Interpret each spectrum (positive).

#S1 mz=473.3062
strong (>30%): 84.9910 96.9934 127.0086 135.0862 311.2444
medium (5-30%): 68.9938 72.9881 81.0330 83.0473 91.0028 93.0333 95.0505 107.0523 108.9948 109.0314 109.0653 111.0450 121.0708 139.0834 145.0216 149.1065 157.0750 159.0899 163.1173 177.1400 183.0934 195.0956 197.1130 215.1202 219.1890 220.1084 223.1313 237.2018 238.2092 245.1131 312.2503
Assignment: By mass alone: 109.0653 C7H9O+, 93.0333 C6H5O+. No confident formula. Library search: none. Observed at 204 s.

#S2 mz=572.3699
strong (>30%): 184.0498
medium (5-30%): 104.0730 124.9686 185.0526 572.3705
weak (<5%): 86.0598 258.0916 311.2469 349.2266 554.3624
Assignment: Tentative formulas, best first: C28H56NNaO7P+ (58% of fragment height). If right, neutral C28H56NO7P, [M+Na]+. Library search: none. Observed at 208 s.

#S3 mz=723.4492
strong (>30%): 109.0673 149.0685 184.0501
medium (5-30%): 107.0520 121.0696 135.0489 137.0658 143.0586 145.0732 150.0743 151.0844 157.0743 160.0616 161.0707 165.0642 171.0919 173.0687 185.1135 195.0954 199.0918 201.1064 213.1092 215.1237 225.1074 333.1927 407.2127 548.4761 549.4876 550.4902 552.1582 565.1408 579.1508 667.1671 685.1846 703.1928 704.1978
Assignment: By mass alone: 171.0919 C11H11N2+, 160.0616 C7H6N5+. No confident formula. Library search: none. Observed at 209 s.

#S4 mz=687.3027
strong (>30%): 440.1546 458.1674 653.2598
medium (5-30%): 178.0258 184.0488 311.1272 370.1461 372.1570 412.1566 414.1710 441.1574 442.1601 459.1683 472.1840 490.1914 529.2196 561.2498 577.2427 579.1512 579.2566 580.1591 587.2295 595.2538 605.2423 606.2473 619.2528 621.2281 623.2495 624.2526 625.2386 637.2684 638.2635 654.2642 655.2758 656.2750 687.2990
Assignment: Best ion formula, uncertain: C37H43N4O9+. This scan alone may not settle the call. Confidence 0.69. Observed at 209 s.
Fragment ions: 178.0258 C9H6O4+•; 311.1272 C19H19O4+; 414.1710 C26H24NO4+; 440.1546 C18H24N4O9+•; 458.1674 C23H26N2O8+•; 472.1840 C24H28N2O8+•; 529.2196 C27H33N2O9+; 595.2538 C34H35N4O6+ (loss of C3H8O3); 623.2495 C35H35N4O7+ (loss of C2H8O2); 653.2598 C36H37N4O8+ (loss of CH6O); 655.2758 C36H39N4O8+ (loss of CH4O); 687.2990 C37H43N4O9+ (precursor)

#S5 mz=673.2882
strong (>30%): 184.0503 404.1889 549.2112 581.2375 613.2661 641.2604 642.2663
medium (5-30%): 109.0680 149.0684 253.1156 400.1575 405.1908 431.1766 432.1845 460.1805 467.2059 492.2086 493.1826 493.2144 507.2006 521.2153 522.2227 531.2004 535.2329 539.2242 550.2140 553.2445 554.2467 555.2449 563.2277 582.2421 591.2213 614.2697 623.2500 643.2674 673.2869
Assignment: Ion C36H41N4O9+, likely [M+H]+ of C36H40N4O9; structure open. Confidence 0.82. Observed at 214 s.
Fragment ions: 467.2059 C27H31O7+; 492.2086 C34H26N3O+; 507.2006 C29H31O8+; 522.2227 C28H32N3O7+; 531.2004 C31H31O8+; 549.2112 C31H33O9+; 555.2449 C28H35N4O8+; 613.2661 C34H37N4O7+ (loss of C2H4O2); 623.2500 C35H35N4O7+ (loss of CH6O2); 641.2604 C35H37N4O8+ (loss of CH4O); 673.2869 C36H41N4O9+ (precursor)

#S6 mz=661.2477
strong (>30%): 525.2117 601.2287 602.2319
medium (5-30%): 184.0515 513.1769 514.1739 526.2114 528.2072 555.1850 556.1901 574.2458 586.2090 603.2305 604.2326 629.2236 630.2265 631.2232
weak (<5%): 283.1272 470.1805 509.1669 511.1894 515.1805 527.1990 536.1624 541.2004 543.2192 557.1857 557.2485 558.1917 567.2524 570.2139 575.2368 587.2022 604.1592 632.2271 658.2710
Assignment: Best ion formula, uncertain: C31H42NaO14+. This scan alone may not settle the call. Confidence 0.82. Observed at 216 s.
Fragment ions: 525.2117 C29H33O9+; 601.2287 C31H37O12+ (loss of H5NaO2); 602.2319 C29H39NaO12+•; 630.2265 C30H39NaO13+•

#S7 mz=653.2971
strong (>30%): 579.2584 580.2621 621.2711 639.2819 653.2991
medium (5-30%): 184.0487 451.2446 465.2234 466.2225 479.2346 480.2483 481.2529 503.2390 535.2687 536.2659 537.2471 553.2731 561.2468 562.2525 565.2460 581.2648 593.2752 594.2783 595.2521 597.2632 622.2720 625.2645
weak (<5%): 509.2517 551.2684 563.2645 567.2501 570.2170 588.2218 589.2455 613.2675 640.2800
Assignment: Ion C37H41N4O7+, likely [M+H]+ of C37H40N4O7; structure open. Confidence 0.74. Observed at 225 s.
Chance of each structure for C37H40N4O7 [M+H]+: C=Cc1c2[nH]c(c1C)C=C1N=C(C(=C(O)C(=O)OC)C3=NC(=CC4=NC(=C2)C(C)=C4CC)C(C)=C3C(=O)OC)C(CCC(=O)OC)C1C (0.12); something else (0.88)
Fragment ions: 466.2225 C27H32NO6+; 480.2483 C27H34N3O5+; 536.2659 C31H38NO7+; 561.2468 C31H35N3O7+•; 579.2584 C34H35N4O5+ (loss of C3H6O2); 589.2455 C35H33N4O5+ (loss of C2H8O2); 593.2752 C35H37N4O5+ (loss of C2H4O2); 621.2711 C36H37N4O6+ (loss of CH4O); 625.2645 C35H37N4O7+ (loss of C2H4); 639.2819 C36H39N4O7+ (loss of CH2); 653.2991 C37H41N4O7+ (precursor)

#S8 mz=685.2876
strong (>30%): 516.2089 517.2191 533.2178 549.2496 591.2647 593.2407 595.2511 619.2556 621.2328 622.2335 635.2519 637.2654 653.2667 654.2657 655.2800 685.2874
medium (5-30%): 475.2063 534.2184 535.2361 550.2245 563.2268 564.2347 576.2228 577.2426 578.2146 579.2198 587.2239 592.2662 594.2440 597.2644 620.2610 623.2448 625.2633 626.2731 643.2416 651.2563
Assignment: Ion C37H41N4O9+, likely [M+H]+ of C37H40N4O9; structure open. This scan alone may not settle the call. Confidence 0.73. Observed at 226 s.
Fragment ions: 516.2089 C26H32N2O9+•; 517.2191 C26H33N2O9+; 534.2184 C36H28N3O2+; 535.2361 C34H33NO5+•; 563.2268 C32H35O9+; 564.2347 C30H34N3O8+; 576.2228 C32H34NO9+; 578.2146 C30H32N3O9+; 579.2198 C30H33N3O9+•; 594.2440 C31H36N3O9+ (loss of C6H5N); 595.2511 C31H37N3O9+•; 619.2556 C36H35N4O6+ (loss of CH6O3); 621.2328 C35H33N4O7+ (loss of C2H8O2); 635.2519 C36H35N4O7+ (loss of CH6O2); 637.2654 C36H37N4O7+ (loss of CH4O2); 643.2416 C34H35N4O9+ (loss of C3H6); 651.2563 C37H37N3O8+•; 685.2874 C37H41N4O9+ (precursor)

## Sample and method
Species: Pseudo-nitzschia multistriata
MS platform: impact HD
Study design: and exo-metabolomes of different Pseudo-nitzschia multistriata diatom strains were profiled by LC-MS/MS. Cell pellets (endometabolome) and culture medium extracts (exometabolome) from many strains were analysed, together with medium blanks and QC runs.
Sample metadata: material: cells (endometabolome)
Dataset: Pseudo-nitzschia multistriata
